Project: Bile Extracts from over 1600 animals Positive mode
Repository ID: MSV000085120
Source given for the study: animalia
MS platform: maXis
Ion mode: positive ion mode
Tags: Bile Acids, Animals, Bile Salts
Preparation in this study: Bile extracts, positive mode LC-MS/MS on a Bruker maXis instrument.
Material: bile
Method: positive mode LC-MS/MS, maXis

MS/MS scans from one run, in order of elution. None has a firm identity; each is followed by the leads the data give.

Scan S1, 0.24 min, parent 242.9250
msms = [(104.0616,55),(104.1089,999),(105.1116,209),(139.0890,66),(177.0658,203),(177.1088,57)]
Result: Not annotated.

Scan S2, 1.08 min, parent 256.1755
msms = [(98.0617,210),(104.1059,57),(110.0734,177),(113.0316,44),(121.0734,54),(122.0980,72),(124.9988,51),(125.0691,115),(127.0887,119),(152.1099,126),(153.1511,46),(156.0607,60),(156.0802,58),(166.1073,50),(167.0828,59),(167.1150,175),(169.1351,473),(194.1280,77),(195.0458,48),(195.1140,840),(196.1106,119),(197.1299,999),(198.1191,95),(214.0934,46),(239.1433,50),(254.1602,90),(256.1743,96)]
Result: Tentative composition C11H22N5O2+. Likely class: Carboxylic acids and derivatives.
Structure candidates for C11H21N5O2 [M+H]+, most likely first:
  CC(C)C1NC(=O)C(CCCNC(=N)N)NC1=O (in silico), p=0.16
  none of these, p=0.84
Assigned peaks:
  197.1299 C10H17N2O2+ (CH5N3 lost)
  196.1106 C9H14N3O2+ (C2H8N2 lost)
  195.1140 C10H15N2O2+ (CH7N3 lost)
  194.1280 C10H16N3O+ (CH6N2O lost)
  169.1351 C9H17N2O+ (C2H5N3O lost)
  167.0828 C8H11N2O2+ (C3H11N3 lost)
  127.0887 C6H11N2O+ (C5H11N3O lost)
  122.0980 C8H12N+ (C3H10N4O2 lost)
  98.0617 C5H8NO+ (C6H14N4O lost)

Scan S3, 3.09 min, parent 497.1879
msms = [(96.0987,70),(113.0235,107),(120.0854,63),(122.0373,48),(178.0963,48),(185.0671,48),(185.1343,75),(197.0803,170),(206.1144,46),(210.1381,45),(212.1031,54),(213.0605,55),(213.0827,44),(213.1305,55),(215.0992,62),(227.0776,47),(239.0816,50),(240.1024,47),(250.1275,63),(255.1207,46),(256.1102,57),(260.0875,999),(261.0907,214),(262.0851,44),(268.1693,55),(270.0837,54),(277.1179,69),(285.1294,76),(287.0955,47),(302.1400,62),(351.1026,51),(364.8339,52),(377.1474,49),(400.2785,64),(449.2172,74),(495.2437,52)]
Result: Likely N-lactoyl-phenylalanine, CC(O)C(=O)NC(Cc1ccccc1)C(=O)O (C12H15NO4, [2M+Na]+). Likely class: Carboxylic acids and derivatives. This ion alone may not settle the call.
Assigned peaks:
  287.0955 C16H15O5+
  250.1275 C10H20NO6+
  215.0992 C7H16N2NaO4+
  213.1305 C15H17O+
  213.0605 C6H13O8+
  206.1144 C10H17NNaO2+
  185.1343 C14H17+
  113.0235 C5H5O3+

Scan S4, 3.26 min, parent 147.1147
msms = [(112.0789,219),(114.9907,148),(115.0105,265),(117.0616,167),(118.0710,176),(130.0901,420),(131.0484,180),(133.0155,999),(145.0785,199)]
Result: Losses from the precursor: NH3 to 130.0901, H2O + NH3 to 112.0789.

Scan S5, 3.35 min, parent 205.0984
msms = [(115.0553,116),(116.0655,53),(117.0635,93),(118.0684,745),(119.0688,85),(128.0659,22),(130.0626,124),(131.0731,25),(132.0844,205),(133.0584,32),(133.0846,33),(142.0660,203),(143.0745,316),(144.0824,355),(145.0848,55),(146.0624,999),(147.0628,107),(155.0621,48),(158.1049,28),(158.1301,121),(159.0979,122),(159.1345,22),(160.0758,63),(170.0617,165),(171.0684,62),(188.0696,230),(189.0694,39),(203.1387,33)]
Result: Likely Tryptophan, NC(Cc1c[nH]c2ccccc12)C(=O)O (C11H12N2O2, [M+H]+). Likely class: Indoles and derivatives.
Structure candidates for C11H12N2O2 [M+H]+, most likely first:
  Tryptophan, NC(Cc1c[nH]c2ccccc12)C(=O)O, p=0.70
  none of these, p=0.30
Assigned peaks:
  188.0696 C11H10NO2+ (NH3 lost)
  170.0617 C11H8NO+ (H2O + NH3 lost)
  160.0758 C10H10NO+ (CH3NO lost)
  155.0621 C10H7N2+ (CH6O2 lost)
  146.0624 C9H8NO+ (C2H5NO lost)
  144.0824 C10H10N+ (CH3NO2 lost)
  142.0660 C10H8N+ (CH5NO2 lost)
  115.0553 C9H7+ (C2H6N2O2 lost)

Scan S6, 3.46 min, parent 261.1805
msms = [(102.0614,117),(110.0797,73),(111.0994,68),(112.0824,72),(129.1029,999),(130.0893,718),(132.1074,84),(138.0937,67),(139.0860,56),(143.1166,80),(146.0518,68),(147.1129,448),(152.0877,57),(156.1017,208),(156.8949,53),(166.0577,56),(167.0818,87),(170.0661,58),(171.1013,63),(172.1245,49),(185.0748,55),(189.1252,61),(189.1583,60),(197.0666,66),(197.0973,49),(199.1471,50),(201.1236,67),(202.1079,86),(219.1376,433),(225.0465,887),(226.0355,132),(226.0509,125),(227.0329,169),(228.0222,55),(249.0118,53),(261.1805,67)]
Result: Tentative composition C12H25N2O4+. Much of the strong signal is not assigned to this ion.

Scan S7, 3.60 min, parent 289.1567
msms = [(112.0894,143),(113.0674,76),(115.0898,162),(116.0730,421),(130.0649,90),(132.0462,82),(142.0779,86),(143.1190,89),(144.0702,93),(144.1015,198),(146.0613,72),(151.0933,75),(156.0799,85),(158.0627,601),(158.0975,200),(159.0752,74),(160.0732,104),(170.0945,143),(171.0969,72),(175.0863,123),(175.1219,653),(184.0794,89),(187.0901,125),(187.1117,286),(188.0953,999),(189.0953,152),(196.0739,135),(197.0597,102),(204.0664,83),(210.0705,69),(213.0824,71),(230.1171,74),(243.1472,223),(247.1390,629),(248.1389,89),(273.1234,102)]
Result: Tentative composition C16H21N2O3+. This scan alone may not settle the call.
Assigned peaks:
  273.1234 C15H17N2O3+ (CH4 lost)
  230.1171 C14H16NO2+ (C2H5NO lost)
  204.0664 C11H10NO3+ (C5H11N lost)
  197.0597 C13H9O2+ (C3H12N2O lost)
  187.1117 C13H15O+ (C3H6N2O2 lost)
  175.1219 C11H15N2+ (C5H6O3 lost)
  175.0863 C10H11N2O+ (C6H10O2 lost)
  159.0752 C6H11N2O3+ (C10H10 lost)
  158.0975 C11H12N+ (C5H9NO3 lost)
  156.0799 C11H10N+ (C5H11NO3 lost)
  146.0613 C9H8NO+ (C7H13NO2 lost)
  144.1015 C7H14NO2+ (C9H7NO lost)
  143.1190 C7H15N2O+ (C9H6O2 lost)
  132.0462 C8H6NO+ (C8H15NO2 lost)
  130.0649 C9H8N+ (C7H13NO3 lost)
  116.0730 C5H10NO2+ (C11H11NO lost)

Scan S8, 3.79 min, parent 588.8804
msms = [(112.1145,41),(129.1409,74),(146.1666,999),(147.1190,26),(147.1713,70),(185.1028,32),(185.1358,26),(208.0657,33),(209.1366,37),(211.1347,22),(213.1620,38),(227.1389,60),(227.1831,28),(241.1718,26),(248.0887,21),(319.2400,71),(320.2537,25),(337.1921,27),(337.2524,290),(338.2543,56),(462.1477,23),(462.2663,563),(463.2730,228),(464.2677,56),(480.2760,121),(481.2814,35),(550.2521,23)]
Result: Low-mass fragments fit 146.1666 C7H20N3+, 129.1409 C7H17N2+.

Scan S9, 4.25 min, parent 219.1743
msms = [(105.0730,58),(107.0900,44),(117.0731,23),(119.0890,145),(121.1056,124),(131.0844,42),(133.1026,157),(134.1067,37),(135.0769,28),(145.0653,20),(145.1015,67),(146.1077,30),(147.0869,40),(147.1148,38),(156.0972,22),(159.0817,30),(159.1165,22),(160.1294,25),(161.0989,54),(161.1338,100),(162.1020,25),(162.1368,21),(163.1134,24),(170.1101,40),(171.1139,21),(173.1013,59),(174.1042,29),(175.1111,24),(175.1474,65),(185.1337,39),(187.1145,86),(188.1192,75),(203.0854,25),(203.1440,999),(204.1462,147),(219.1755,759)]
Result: Tentatively 3,5-Di-tert-butyl-4-hydroxybenzyl alcohol, CC(C)(C)c1cc(CO)cc(C(C)(C)C)c1O or a related isomer (C15H24O2, [M+H-H2O]+). Likely class: Benzene and substituted derivatives.
Structure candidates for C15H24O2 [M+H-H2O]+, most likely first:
  3,5-Di-tert-butyl-4-hydroxybenzyl alcohol, CC(C)(C)c1cc(CO)cc(C(C)(C)C)c1O, p=0.31
  2,6-di-tert-butyl-4-methoxyphenol, COc1cc(C(C)(C)C)c(O)c(C(C)(C)C)c1, p=0.03
  none of these, p=0.66
Assigned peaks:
  219.1755 C15H23O+ (precursor)
  203.1440 C14H19O+ (CH4 lost)
  175.1474 C13H19+ (C2H4O lost)
  161.1338 C12H17+ (C3H6O lost)
  145.1015 C11H13+ (C4H10O lost)
  133.1026 C10H13+ (C5H10O lost)
  131.0844 C10H11+ (C5H12O lost)

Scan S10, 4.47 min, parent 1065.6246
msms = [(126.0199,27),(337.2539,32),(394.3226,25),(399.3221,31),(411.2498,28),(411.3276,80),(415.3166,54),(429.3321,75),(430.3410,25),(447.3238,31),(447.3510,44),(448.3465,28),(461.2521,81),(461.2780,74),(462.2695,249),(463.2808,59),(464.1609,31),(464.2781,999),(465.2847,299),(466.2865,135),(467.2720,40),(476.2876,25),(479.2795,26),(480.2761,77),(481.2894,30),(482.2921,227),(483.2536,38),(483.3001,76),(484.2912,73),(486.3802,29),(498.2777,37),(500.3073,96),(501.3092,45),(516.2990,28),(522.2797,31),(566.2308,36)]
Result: Composition C54H97O16S2+; not identified further. This scan alone may not settle the call.
Assigned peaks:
  463.2808 C30H39O4+

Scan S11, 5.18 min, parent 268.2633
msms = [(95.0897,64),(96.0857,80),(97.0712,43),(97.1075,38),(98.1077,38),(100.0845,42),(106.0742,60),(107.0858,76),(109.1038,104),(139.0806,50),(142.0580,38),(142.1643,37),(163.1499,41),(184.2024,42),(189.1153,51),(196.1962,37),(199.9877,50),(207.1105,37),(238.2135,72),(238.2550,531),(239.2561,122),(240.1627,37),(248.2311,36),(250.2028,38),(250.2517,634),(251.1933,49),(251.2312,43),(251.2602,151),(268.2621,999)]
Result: Likely formula C17H33NO ([M+H]+, ion C17H34NO+).
Assigned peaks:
  268.2621 C17H34NO+ (precursor)
  250.2517 C17H32N+ (H2O lost)
  238.2550 C16H32N+ (CH2O lost)
  107.0858 C8H11+ (C9H23NO lost)

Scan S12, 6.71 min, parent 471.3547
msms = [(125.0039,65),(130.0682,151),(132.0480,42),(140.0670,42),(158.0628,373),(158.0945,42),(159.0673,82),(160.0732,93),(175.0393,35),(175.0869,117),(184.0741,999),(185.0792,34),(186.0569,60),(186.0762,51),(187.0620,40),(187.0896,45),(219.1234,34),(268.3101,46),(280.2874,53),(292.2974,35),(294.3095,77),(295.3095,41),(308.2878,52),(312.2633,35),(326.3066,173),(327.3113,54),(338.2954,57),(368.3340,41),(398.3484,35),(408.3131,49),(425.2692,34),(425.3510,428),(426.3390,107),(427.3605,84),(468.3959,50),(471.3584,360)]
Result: Losses from the precursor: CH3NO to 426.3390, CH2O2 to 425.3510.

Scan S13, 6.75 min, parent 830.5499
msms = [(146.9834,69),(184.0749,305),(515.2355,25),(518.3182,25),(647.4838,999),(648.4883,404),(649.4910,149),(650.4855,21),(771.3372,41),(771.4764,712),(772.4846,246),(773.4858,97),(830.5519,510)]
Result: Probably PC 34:1;O3, C42H82NO11P, as [M+Na]+.
Assigned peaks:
  830.5519 C42H82NNaO11P+ (precursor)
  772.4846 C38H72NNaO11P+ (C4H10 lost)
  771.4764 C39H73NaO11P+ (C3H9N lost)

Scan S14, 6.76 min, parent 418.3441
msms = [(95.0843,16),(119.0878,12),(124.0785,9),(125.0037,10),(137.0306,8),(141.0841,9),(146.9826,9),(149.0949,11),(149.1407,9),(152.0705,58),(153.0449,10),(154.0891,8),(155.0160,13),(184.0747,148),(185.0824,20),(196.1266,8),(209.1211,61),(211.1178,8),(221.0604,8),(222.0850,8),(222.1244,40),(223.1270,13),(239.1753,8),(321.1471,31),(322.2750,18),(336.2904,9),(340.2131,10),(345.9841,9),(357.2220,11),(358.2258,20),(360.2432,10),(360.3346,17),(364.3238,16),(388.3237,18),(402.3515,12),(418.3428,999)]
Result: Low-mass fragments fit 149.1407 C5H17N4O+. Tentative formulas, best first: C25H44N3O2+ (72% of fragment height).

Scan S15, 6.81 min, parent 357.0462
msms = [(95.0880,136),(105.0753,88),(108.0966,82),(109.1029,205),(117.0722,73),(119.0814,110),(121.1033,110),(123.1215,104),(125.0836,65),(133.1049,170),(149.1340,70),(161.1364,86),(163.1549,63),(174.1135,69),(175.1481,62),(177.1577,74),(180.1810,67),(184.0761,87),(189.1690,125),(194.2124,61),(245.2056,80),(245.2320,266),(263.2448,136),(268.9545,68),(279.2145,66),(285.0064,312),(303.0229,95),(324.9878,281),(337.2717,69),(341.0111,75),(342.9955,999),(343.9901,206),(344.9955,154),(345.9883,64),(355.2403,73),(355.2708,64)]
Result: Low-mass fragments fit 149.1340 C11H17+, 121.1033 C9H13+, 109.1029 C8H13+.

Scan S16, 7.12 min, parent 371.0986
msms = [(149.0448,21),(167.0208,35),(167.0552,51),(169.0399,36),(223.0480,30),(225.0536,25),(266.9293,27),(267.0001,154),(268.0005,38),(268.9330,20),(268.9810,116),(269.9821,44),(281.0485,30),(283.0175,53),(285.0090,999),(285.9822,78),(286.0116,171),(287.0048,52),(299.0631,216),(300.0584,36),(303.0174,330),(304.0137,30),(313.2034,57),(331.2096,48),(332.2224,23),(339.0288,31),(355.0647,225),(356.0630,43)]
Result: Likely siloxane background ion. This scan alone may not settle the call.

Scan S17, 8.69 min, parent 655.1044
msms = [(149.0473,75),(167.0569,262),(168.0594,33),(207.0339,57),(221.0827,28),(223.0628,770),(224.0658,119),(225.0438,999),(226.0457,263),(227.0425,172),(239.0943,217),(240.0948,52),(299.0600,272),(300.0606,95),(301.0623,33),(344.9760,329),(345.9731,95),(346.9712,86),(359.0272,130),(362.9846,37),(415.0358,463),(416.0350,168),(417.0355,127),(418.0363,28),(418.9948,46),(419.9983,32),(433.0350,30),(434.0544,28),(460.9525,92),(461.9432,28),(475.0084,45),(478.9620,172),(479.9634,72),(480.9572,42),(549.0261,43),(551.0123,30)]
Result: Likely siloxane background ion.

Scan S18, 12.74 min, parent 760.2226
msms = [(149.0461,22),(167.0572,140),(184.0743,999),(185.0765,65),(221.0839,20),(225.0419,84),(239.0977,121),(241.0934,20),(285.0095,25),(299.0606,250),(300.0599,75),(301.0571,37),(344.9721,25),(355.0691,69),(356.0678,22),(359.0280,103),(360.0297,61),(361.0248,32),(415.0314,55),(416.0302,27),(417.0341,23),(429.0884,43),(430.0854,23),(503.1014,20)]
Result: Likely siloxane background ion.
